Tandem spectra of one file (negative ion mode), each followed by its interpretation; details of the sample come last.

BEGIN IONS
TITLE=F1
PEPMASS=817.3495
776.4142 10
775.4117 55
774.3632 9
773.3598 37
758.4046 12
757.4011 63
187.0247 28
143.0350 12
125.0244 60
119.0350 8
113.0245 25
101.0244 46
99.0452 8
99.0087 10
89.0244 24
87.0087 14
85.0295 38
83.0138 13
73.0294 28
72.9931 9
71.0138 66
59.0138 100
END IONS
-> Tentative composition C38H57O19-. Confidence 0.61. Collision energy 27.5.
Peaks: 773.3598: C37H57O17- (loss of CO2); 187.0247: C7H7O6-; 143.0350: C6H7O4-; 125.0244: C6H5O3-; 119.0350: C4H7O4-; 113.0245: C5H5O3-; 101.0244: C4H5O3-; 99.0452: C5H7O2-; 99.0087: C4H3O3-; 89.0244: C3H5O3-; 87.0087: C3H3O3-; 85.0295: C4H5O2-; 83.0138: C4H3O2-; 73.0294: C3H5O2-; 72.9931: C2HO3-; 71.0138: C3H3O2-; 59.0138: C2H3O2-

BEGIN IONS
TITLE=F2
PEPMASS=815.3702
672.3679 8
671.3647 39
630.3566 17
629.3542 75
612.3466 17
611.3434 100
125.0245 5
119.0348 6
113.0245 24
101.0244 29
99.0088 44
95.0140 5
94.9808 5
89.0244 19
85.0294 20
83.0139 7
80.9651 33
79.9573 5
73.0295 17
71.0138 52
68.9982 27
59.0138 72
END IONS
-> Low-mass fragments fit 125.0245 C6H5O3-, 113.0245 C5H5O3-, 101.0244 C4H5O3-, 99.0088 C4H3O3-, 89.0244 C3H5O3-, 85.0294 C4H5O2-, 83.0139 C4H3O2-, 73.0295 C3H5O2-, 71.0138 C3H3O2-, 59.0138 C2H3O2-. Commonly read as 113.0245 (hexuronic acid or hexose fragment), 89.0244 (lactate), though other structures fit. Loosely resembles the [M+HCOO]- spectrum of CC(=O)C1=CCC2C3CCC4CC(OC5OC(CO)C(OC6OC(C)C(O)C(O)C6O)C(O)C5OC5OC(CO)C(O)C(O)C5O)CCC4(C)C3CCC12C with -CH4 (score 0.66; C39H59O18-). Collision energy 27.5.

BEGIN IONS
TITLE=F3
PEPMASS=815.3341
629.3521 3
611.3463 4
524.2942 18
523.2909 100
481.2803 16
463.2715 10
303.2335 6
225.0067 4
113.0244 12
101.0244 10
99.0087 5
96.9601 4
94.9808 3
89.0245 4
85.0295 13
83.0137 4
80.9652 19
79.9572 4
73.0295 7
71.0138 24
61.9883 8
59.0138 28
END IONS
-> Low-mass fragments fit 113.0244 C5H5O3-, 101.0244 C4H5O3-, 99.0087 C4H3O3-, 85.0295 C4H5O2-, 73.0295 C3H5O2-, 71.0138 C3H3O2-, 59.0138 C2H3O2-. Collision energy 27.5.

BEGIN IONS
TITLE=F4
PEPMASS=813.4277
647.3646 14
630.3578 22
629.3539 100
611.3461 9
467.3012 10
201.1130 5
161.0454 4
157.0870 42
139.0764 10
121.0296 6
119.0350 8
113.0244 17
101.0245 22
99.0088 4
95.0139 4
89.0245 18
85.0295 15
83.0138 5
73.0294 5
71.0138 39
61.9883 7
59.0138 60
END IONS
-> Low-mass fragments fit 113.0244 C5H5O3-, 101.0245 C4H5O3-, 89.0245 C3H5O3-, 85.0295 C4H5O2-, 73.0294 C3H5O2-, 71.0138 C3H3O2-, 59.0138 C2H3O2-. Commonly read as 113.0244 (hexuronic acid or hexose fragment), 89.0245 (lactate), though other structures fit. Collision energy 27.5.

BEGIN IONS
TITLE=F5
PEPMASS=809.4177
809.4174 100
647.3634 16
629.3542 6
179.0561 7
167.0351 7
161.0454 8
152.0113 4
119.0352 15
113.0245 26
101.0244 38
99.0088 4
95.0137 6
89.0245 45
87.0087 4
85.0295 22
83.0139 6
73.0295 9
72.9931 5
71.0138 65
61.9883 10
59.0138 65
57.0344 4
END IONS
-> Tentative composition C38H65O18-. Confidence 0.76. Collision energy 27.5.
Peaks: 809.4174: C38H65O18- (precursor); 629.3542: C32H53O12- (loss of C6H12O6); 179.0561: C6H11O6-; 167.0351: C8H7O4-; 161.0454: C6H9O5-; 119.0352: C4H7O4-; 113.0245: C5H5O3-; 101.0244: C4H5O3-; 99.0088: C4H3O3-; 95.0137: C5H3O2-; 89.0245: C3H5O3-; 87.0087: C3H3O3-; 85.0295: C4H5O2-; 83.0139: C4H3O2-; 73.0295: C3H5O2-; 72.9931: C2HO3-; 71.0138: C3H3O2-; 59.0138: C2H3O2-; 57.0344: C3H5O-

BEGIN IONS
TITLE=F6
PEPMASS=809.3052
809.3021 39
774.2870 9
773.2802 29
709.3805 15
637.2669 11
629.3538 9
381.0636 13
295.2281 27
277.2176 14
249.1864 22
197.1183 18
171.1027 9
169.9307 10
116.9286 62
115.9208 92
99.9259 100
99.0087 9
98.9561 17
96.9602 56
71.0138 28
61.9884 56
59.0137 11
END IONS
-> Low-mass fragments fit 99.0087 C4H3O3-, 71.0138 C3H3O2-, 59.0137 C2H3O2-. Collision energy 27.5.

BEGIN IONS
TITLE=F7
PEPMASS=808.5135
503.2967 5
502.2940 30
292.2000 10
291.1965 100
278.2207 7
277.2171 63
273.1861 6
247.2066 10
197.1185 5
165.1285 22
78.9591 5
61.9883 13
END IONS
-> Tentative composition C44H75NO10P-. Confidence 0.51. Collision energy 27.5.
Peaks: 502.2940: C25H45NO7P-; 291.1965: C18H27O3-; 273.1861: C18H25O2-; 247.2066: C17H27O-; 197.1185: C11H17O3-; 165.1285: C11H17O-; 78.9591: O3P-

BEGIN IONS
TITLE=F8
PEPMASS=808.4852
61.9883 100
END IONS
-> Tentative composition C43H70NO13-. Confidence 0.81. Collision energy 27.5.

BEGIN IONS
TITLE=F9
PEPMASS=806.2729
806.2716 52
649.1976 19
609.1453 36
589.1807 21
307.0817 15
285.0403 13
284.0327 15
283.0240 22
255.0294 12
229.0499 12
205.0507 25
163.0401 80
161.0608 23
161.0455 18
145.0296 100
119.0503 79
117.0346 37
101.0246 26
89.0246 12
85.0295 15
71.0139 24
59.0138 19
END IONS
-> Ion C34H48NO21-, likely [M-H]- of C34H49NO21; structure open. Likely class: Cinnamic acids and derivatives. Confidence 0.86. Collision energy 27.5.
Peaks: 806.2716: C34H48NO21- (precursor); 589.1807: C25H33O16-; 284.0327: C15H8O6-•; 205.0507: C11H9O4-; 163.0401: C9H7O3-; 161.0608: C10H9O2-; 161.0455: C6H9O5-; 145.0296: C9H5O2-; 119.0503: C8H7O-; 117.0346: C8H5O-; 101.0246: C4H5O3-; 89.0246: C3H5O3-; 85.0295: C4H5O2-; 71.0139: C3H3O2-; 59.0138: C2H3O2-

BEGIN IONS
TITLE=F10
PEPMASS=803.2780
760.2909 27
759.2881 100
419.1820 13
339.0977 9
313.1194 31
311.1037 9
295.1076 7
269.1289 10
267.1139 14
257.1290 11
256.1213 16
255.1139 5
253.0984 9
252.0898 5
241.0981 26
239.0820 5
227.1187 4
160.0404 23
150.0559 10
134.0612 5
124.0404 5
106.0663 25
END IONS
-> Neutral losses: CO2 to 759.2881. Low-mass fragments fit 124.0404 C6H6NO2-, 106.0663 C7H8N-. Collision energy 27.5.

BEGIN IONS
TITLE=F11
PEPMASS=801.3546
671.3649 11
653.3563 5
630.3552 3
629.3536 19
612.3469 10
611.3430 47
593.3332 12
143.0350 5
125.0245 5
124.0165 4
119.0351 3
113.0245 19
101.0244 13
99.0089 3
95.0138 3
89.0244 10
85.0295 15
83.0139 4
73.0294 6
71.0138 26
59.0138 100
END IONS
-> Tentative composition C38H57O18-. Confidence 0.61. Collision energy 27.5.
Peaks: 671.3649: C34H55O13- (loss of C4H2O5); 653.3563: C34H53O12- (loss of C4H4O6); 593.3332: C32H49O10-; 143.0350: C6H7O4-; 125.0245: C6H5O3-; 113.0245: C5H5O3-; 101.0244: C4H5O3-; 89.0244: C3H5O3-; 85.0295: C4H5O2-; 73.0294: C3H5O2-; 71.0138: C3H3O2-; 59.0138: C2H3O2-

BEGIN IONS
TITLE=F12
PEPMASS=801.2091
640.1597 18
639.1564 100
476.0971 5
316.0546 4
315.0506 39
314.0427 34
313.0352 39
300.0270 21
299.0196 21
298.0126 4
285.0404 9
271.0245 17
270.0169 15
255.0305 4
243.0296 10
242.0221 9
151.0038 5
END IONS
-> [M-H]- of C34H42O22; a weak lead is COc1cc(-c2oc3cc(OC4OC(COC5OC(CO)C(O)C(O)C5O)C(O)C(O)C4O)cc(O)c3c(=O)c2OC2OC(CO)C(O)C(O)C2O)ccc1O or something close to it. Likely class: Flavonoids. Confidence 0.52. Collision energy 27.5.
Peaks: 639.1564: C28H31O17- (loss of C6H10O5); 313.0352: C16H9O7-; 285.0404: C15H9O6-

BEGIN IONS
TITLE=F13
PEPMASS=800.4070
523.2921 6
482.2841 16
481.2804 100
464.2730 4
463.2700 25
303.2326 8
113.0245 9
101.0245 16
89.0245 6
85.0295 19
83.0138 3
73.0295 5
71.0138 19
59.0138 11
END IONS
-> Tentative composition C39H62NO16-. Collision energy 27.5.

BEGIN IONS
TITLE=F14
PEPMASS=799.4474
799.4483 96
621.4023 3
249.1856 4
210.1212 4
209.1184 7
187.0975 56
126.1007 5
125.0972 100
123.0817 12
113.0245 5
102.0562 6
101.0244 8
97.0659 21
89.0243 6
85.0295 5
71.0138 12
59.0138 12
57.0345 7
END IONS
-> Low-mass fragments fit 125.0972 C8H13O-, 123.0817 C8H11O-, 102.0562 C4H8NO2-, 101.0244 C4H5O3-, 97.0659 C6H9O-, 89.0243 C3H5O3-, 85.0295 C4H5O2-, 71.0138 C3H3O2-, 59.0138 C2H3O2-, 57.0345 C3H5O-. Collision energy 27.5.

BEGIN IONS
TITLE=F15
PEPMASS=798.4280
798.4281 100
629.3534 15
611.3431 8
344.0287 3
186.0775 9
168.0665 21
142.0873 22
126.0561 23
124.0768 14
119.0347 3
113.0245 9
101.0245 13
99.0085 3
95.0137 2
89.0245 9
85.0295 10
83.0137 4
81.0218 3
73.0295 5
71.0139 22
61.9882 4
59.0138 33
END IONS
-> Tentative composition C40H64NO15-. Confidence 0.58. Collision energy 27.5.
Peaks: 798.4281: C40H64NO15- (precursor); 186.0775: C8H12NO4-; 168.0665: C8H10NO3-; 142.0873: C7H12NO2-; 126.0561: C6H8NO2-; 124.0768: C7H10NO-; 119.0347: C4H7O4-; 113.0245: C5H5O3-; 101.0245: C4H5O3-; 99.0085: C4H3O3-; 95.0137: C5H3O2-; 89.0245: C3H5O3-; 85.0295: C4H5O2-; 83.0137: C4H3O2-; 73.0295: C3H5O2-; 71.0139: C3H3O2-; 59.0138: C2H3O2-

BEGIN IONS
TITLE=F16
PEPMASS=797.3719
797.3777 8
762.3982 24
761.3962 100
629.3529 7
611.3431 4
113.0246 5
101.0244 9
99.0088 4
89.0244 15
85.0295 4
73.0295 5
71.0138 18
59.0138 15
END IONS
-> Tentative composition C41H62ClO11S-. Confidence 0.83. Collision energy 27.5.
Peaks: 797.3777: C41H62ClO11S- (precursor); 761.3962: C41H61O11S- (loss of HCl); 113.0246: C5H5O3-; 101.0244: C4H5O3-; 89.0244: C3H5O3-; 85.0295: C4H5O2-; 73.0295: C3H5O2-; 71.0138: C3H3O2-; 59.0138: C2H3O2-

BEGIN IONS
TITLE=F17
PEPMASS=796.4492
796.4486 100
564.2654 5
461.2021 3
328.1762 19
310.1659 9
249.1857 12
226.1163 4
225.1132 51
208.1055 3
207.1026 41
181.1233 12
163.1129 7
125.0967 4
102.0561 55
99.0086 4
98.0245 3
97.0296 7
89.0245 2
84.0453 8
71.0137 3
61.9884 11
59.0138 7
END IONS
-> Tentative composition C41H66NO14-. Confidence 0.61. Collision energy 27.5.
Peaks: 796.4486: C41H66NO14- (precursor); 310.1659: C16H24NO5-; 225.1132: C12H17O4-; 207.1026: C12H15O3-; 181.1233: C11H17O2-; 163.1129: C11H15O-; 125.0967: C8H13O-; 102.0561: C4H8NO2-; 99.0086: C4H3O3-; 98.0245: C4H4NO2-; 97.0296: C5H5O2-; 89.0245: C3H5O3-; 84.0453: C4H6NO-; 71.0137: C3H3O2-; 59.0138: C2H3O2-

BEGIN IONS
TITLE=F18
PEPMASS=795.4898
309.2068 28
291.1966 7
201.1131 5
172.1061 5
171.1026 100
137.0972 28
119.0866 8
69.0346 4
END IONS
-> Low-mass fragments fit 137.0972 C9H13O-, 119.0866 C9H11-. Collision energy 27.5.

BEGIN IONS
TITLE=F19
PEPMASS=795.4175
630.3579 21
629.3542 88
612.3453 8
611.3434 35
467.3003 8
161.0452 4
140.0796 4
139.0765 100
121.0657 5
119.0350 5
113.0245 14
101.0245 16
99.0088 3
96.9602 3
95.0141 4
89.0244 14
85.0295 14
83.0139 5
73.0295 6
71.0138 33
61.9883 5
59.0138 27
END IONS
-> Tentative composition C41H63O15-. Confidence 0.78. Collision energy 27.5.
Peaks: 629.3542: C32H53O12- (loss of C9H10O3); 611.3434: C32H51O11- (loss of C9H12O4); 139.0765: C8H11O2-; 121.0657: C8H9O-; 119.0350: C4H7O4-; 113.0245: C5H5O3-; 101.0245: C4H5O3-; 89.0244: C3H5O3-; 85.0295: C4H5O2-; 83.0139: C4H3O2-; 73.0295: C3H5O2-; 71.0138: C3H3O2-; 59.0138: C2H3O2-

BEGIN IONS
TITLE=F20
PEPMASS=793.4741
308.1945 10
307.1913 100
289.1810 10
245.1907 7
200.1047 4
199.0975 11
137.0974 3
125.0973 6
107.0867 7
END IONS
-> Low-mass fragments fit 125.0973 C8H13O-, 107.0867 C8H11-. Collision energy 27.5.

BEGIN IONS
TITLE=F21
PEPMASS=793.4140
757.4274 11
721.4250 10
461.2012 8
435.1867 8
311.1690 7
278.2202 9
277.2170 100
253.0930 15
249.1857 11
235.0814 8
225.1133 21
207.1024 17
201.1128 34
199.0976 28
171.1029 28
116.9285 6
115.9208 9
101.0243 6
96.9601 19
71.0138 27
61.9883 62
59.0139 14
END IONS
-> Low-mass fragments fit 171.1029 C9H15O3-, 101.0243 C4H5O3-, 71.0138 C3H3O2-, 59.0139 C2H3O2-. Collision energy 27.5.

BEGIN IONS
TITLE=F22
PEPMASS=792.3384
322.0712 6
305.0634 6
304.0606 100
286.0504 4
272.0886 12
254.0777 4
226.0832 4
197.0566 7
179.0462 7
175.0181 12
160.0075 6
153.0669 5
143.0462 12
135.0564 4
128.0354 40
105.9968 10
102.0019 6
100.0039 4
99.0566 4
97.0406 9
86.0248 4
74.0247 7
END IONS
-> Low-mass fragments fit 143.0462 C5H7N2O3-, 128.0354 C5H6NO3-, 97.0406 C4H5N2O-, 74.0247 C2H4NO2-. Collision energy 27.5.

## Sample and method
Source given for the study: Lycium chinense
MS platform: Q Exactive
Dataset: Reference metabolome of Lycium chinense, several tissues, redundant spectra removed
